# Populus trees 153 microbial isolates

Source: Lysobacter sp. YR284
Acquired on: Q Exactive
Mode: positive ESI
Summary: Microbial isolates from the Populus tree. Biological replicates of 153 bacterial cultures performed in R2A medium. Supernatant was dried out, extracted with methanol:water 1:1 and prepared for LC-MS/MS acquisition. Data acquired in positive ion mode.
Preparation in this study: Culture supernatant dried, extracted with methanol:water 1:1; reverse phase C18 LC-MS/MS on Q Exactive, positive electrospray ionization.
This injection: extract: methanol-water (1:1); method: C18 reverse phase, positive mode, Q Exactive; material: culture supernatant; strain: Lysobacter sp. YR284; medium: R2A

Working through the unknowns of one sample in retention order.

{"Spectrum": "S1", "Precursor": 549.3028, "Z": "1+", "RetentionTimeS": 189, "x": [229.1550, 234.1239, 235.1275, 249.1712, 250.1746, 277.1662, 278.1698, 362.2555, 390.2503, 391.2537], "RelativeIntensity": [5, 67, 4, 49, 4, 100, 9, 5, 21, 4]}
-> Best ion formula, uncertain: C26H41N6O7+. This scan alone may not settle the call. (p = 0.70).
Peak formulas, by exact mass: m/z 277.1662 C14H21N4O2+; m/z 249.1712 C13H21N4O+; m/z 234.1239 C12H16N3O2+; m/z 229.1550 C11H21N2O3+

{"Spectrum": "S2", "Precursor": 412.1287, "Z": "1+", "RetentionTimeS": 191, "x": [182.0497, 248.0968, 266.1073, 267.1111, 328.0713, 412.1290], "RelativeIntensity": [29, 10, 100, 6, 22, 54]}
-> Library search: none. Ranked ion formulas (unconfirmed): C20H24NNaO5P+ (score 0.08, explains 92%).

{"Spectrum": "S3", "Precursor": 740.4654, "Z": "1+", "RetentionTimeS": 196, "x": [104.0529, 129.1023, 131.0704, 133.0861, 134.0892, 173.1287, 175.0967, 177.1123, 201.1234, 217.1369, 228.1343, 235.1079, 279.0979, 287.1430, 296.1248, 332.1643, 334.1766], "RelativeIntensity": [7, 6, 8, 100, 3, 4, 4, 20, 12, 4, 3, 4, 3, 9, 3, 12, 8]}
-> [M+NH4]+ of C32H66O17; probably HO-PEG16-OH, OCCOCCOCCOCCOCCOCCOCCOCCOCCOCCOCCOCCOCCOCCOCCOCCO or a near isomer. Likely class: Organooxygen compounds. (p = 0.72).
Peak formulas, by exact mass: m/z 332.1643 C22H22NO2+; m/z 287.1430 C21H19O+; m/z 177.1123 C8H17O4+; m/z 175.0967 C8H15O4+; m/z 133.0861 C6H13O3+; m/z 131.0704 C6H11O3+
Ranked candidates for C32H66O17 [M+NH4]+: 0.46 HO-PEG16-OH, OCCOCCOCCOCCOCCOCCOCCOCCOCCOCCOCCOCCOCCOCCOCCOCCO; 0.03 CCOC(O)COCCOCCOCCOCCOCCOCCOCCOCCOCCOCCOCCOCCOCCOCCO; 0.51 not listed

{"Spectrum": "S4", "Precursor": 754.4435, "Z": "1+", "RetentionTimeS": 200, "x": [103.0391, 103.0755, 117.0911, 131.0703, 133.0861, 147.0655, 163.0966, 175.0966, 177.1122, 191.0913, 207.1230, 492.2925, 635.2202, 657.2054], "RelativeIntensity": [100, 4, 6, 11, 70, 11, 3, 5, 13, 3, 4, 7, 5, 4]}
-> C32H68NO18+; most likely C32H64O18 as [M+NH4]+. No structure assigned. (p = 0.87).
Peak formulas, by exact mass: m/z 177.1122 C8H17O4+; m/z 175.0966 C8H15O4+; m/z 147.0655 C6H11O4+; m/z 133.0861 C6H13O3+; m/z 131.0703 C6H11O3+; m/z 117.0911 C6H13O2+; m/z 103.0391 C4H7O3+

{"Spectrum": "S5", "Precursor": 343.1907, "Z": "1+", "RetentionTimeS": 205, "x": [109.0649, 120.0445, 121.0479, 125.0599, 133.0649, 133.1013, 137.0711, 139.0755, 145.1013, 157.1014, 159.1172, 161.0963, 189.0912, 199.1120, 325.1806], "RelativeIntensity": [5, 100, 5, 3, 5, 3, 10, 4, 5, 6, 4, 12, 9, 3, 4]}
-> Composition C21H27O4+; not identified further. Some main peaks are unassigned, so the spectrum may be mixed.

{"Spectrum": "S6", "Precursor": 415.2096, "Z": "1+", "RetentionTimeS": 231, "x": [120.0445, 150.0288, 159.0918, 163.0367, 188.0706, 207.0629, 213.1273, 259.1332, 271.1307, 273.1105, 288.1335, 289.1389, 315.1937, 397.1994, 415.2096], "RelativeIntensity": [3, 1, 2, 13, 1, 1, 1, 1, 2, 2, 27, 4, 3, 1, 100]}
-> Best ion formula, uncertain: C19H31N2O8+. This scan alone may not settle the call.

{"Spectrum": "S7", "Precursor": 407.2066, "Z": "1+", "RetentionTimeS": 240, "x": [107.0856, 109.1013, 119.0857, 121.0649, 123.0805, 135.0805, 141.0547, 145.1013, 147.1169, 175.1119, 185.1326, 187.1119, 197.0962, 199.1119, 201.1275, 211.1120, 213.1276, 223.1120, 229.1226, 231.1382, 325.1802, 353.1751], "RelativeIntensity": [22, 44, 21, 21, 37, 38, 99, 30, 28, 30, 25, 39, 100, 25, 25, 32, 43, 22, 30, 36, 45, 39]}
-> C22H31O7+; most likely C22H30O7 as [M+H]+. No structure assigned. (p = 0.87).
Peak formulas, by exact mass: m/z 353.1751 C22H25O4+ (loss of 3 H2O); m/z 325.1802 C21H25O3+ (loss of CH6O4); m/z 231.1382 C15H19O2+ (loss of C7H12O5); m/z 229.1226 C15H17O2+ (loss of C7H14O5); m/z 223.1120 C16H15O+ (loss of C6H16O6); m/z 213.1276 C15H17O+ (loss of C7H14O6); m/z 211.1120 C15H15O+ (loss of C7H16O6); m/z 201.1275 C14H17O+; m/z 199.1119 C14H15O+; m/z 197.0962 C14H13O+; m/z 187.1119 C13H15O+; m/z 185.1326 C14H17+; m/z 175.1119 C12H15O+; m/z 147.1169 C11H15+; m/z 145.1013 C11H13+; m/z 141.0547 C7H9O3+; m/z 135.0805 C9H11O+; m/z 123.0805 C8H11O+; m/z 121.0649 C8H9O+; m/z 119.0857 C9H11+; m/z 109.1013 C8H13+; m/z 107.0856 C8H11+

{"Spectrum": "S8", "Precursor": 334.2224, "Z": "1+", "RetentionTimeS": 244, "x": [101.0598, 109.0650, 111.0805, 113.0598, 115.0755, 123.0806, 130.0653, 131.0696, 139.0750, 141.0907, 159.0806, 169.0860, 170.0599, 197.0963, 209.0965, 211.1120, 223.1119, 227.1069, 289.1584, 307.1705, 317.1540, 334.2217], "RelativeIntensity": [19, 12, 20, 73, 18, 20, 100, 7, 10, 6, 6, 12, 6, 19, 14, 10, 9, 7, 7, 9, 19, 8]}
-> Best ion formula, uncertain: C16H32NO6+. This scan alone may not settle the call. (p = 0.89).
Peak formulas, by exact mass: m/z 334.2217 C16H32NO6+ (precursor); m/z 169.0860 C9H13O3+ (loss of C7H19NO3); m/z 159.0806 C11H11O+ (loss of C5H21NO5); m/z 141.0907 C8H13O2+ (loss of C8H19NO4); m/z 139.0750 C8H11O2+ (loss of C8H21NO4); m/z 123.0806 C8H11O+; m/z 115.0755 C6H11O2+; m/z 113.0598 C6H9O2+; m/z 111.0805 C7H11O+; m/z 109.0650 C7H9O+; m/z 101.0598 C5H9O2+

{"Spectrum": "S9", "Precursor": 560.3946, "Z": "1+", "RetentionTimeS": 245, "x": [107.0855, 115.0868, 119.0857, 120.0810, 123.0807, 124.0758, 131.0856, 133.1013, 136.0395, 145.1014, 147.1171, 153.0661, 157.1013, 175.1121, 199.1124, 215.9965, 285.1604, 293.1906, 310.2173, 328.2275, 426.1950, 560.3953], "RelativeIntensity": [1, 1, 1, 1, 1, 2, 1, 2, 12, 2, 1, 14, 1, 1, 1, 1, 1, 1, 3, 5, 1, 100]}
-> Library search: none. No formula scored well. By mass alone: 157.1013 C12H13+, 153.0661 C7H9N2O2+, 147.1171 C11H15+, 145.1014 C11H13+, 133.1013 C10H13+, 124.0758 C7H10NO+, 123.0807 C8H11O+, 120.0810 C8H10N+, 119.0857 C9H11+, 115.0868 C5H11N2O+.

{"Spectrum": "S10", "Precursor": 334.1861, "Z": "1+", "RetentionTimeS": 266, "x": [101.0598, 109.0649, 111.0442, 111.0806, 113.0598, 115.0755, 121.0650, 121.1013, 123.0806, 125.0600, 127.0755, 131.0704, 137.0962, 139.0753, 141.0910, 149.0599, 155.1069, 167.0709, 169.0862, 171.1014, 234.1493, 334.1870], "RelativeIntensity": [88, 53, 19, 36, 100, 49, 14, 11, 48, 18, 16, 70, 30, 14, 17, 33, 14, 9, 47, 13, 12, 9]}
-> C15H28NO7+; most likely C15H24O7 as [M+NH4]+. No structure assigned. (p = 0.87).
Peak formulas, by exact mass: m/z 334.1870 C15H28NO7+ (precursor); m/z 234.1493 C14H20NO2+ (loss of CH8O5); m/z 171.1014 C9H15O3+ (loss of C6H13NO4); m/z 169.0862 C9H13O3+ (loss of C6H15NO4); m/z 167.0709 C9H11O3+ (loss of C6H17NO4); m/z 155.1069 C9H15O2+ (loss of C6H13NO5); m/z 149.0599 C9H9O2+ (loss of C6H19NO5); m/z 141.0910 C8H13O2+ (loss of C7H15NO5); m/z 139.0753 C8H11O2+ (loss of C7H17NO5); m/z 137.0962 C9H13O+ (loss of C6H15NO6); m/z 131.0704 C6H11O3+; m/z 127.0755 C7H11O2+; m/z 125.0600 C7H9O2+; m/z 123.0806 C8H11O+; m/z 121.1013 C9H13+; m/z 121.0650 C8H9O+; m/z 115.0755 C6H11O2+; m/z 113.0598 C6H9O2+; m/z 111.0806 C7H11O+; m/z 111.0442 C6H7O2+; m/z 109.0649 C7H9O+; m/z 101.0598 C5H9O2+

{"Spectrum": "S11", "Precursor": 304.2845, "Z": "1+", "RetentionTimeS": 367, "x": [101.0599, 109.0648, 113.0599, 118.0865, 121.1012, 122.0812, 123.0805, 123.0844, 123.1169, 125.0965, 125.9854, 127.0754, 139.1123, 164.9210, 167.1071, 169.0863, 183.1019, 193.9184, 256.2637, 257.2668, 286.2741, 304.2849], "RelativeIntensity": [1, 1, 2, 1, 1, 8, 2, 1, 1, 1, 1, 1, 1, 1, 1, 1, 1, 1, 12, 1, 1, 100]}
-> Tentatively N,N-bis(2-hydroxyethyl)tridecan-1-amine oxide, CCCCCCCCCCCCC[N+]([O-])(CCO)CCO or a related isomer (C17H37NO3, [M+H]+). Likely class: Organonitrogen compounds. (p = 0.63).
Peak formulas, by exact mass: m/z 304.2849 C17H38NO3+ (precursor); m/z 286.2741 C17H36NO2+ (loss of H2O); m/z 256.2637 C16H34NO+ (loss of CH4O2); m/z 139.1123 C9H15O+ (loss of C8H23NO2); m/z 127.0754 C7H11O2+ (loss of C10H27NO); m/z 125.0965 C8H13O+ (loss of C9H25NO2); m/z 123.1169 C9H15+ (loss of C8H23NO3); m/z 123.0805 C8H11O+ (loss of C9H27NO2); m/z 122.0812 C4H12NO3+ (loss of C13H26); m/z 121.1012 C9H13+ (loss of C8H25NO3); m/z 118.0865 C5H12NO2+ (loss of C12H26O); m/z 113.0599 C6H9O2+ (loss of C11H29NO); m/z 109.0648 C7H9O+ (loss of C10H29NO2); m/z 101.0599 C5H9O2+
Ranked candidates for C17H37NO3 [M+H]+: 0.63 N,N-bis(2-hydroxyethyl)tridecan-1-amine oxide, CCCCCCCCCCCCC[N+]([O-])(CCO)CCO; 0.37 not listed

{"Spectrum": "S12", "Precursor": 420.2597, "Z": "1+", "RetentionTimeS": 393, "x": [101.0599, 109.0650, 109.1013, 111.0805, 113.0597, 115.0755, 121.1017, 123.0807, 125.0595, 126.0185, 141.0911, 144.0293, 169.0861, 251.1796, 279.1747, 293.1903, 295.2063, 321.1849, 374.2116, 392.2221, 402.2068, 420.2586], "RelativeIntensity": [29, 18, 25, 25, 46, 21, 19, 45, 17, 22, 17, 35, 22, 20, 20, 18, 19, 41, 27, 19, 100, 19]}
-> Best ion formula, uncertain: C20H38NO8+. This scan alone may not settle the call. (p = 0.86).
Peak formulas, by exact mass: m/z 420.2586 C20H38NO8+ (precursor); m/z 169.0861 C9H13O3+; m/z 141.0911 C8H13O2+; m/z 125.0595 C7H9O2+; m/z 123.0807 C8H11O+; m/z 121.1017 C9H13+; m/z 115.0755 C6H11O2+; m/z 113.0597 C6H9O2+; m/z 111.0805 C7H11O+; m/z 109.1013 C8H13+; m/z 109.0650 C7H9O+; m/z 101.0599 C5H9O2+

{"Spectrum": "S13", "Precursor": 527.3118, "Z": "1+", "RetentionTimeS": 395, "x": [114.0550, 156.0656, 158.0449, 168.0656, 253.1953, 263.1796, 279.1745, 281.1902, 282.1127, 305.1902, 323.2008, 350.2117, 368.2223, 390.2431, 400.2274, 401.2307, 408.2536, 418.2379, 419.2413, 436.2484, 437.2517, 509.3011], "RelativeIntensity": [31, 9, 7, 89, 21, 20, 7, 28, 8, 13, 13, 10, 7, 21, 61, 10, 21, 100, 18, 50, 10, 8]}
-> Best ion formula, uncertain: C30H43N2O6+. (p = 0.75).
Peak formulas, by exact mass: m/z 509.3011 C30H41N2O5+ (loss of H2O); m/z 436.2484 C27H34NO4+ (loss of C3H9NO2); m/z 418.2379 C27H32NO3+ (loss of C3H11NO3); m/z 408.2536 C26H34NO3+ (loss of C4H9NO3); m/z 400.2274 C27H30NO2+ (loss of C3H13NO4); m/z 390.2431 C26H32NO2+ (loss of C4H11NO4); m/z 368.2223 C23H30NO3+ (loss of C7H13NO3); m/z 350.2117 C23H28NO2+ (loss of C7H15NO4); m/z 323.2008 C22H27O2+; m/z 305.1902 C22H25O+; m/z 282.1127 C17H16NO3+; m/z 281.1902 C20H25O+; m/z 279.1745 C20H23O+; m/z 263.1796 C20H23+; m/z 253.1953 C19H25+; m/z 168.0656 C8H10NO3+; m/z 158.0449 C6H8NO4+; m/z 156.0656 C7H10NO3+; m/z 114.0550 C5H8NO2+

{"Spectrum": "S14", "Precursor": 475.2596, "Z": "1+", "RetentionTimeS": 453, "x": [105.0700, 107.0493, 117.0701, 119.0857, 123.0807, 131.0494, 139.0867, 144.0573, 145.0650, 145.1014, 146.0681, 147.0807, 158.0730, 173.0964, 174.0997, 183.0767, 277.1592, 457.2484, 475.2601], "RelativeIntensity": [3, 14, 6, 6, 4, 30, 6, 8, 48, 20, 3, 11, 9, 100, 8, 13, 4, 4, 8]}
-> Best ion formula, uncertain: C29H35N2O4+. (p = 0.75).
Peak formulas, by exact mass: m/z 475.2601 C29H35N2O4+ (precursor); m/z 277.1592 C20H21O+ (loss of C9H14N2O3); m/z 183.0767 C8H11N2O3+; m/z 173.0964 C12H13O+; m/z 147.0807 C10H11O+; m/z 145.1014 C11H13+; m/z 145.0650 C10H9O+; m/z 139.0867 C7H11N2O+; m/z 131.0494 C9H7O+; m/z 123.0807 C8H11O+; m/z 119.0857 C9H11+; m/z 117.0701 C9H9+; m/z 107.0493 C7H7O+

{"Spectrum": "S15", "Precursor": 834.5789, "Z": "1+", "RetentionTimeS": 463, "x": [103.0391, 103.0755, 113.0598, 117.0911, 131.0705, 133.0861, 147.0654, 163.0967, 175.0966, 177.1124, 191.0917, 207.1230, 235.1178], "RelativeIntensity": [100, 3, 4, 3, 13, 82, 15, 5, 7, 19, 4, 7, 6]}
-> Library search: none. No formula scored well. By mass alone: 147.0654 C6H11O4+, 133.0861 C6H13O3+, 131.0705 C6H11O3+, 103.0391 C4H7O3+.
